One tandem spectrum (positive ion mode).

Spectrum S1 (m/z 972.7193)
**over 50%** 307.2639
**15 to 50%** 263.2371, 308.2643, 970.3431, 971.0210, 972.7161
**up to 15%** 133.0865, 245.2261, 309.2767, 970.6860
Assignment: No confident match or formula. Eluted at 688 s.

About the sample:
Instrument: maXis
Run type: blank
Method: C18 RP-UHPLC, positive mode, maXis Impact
Title: GFOP - Food - Plate8 normalLQ
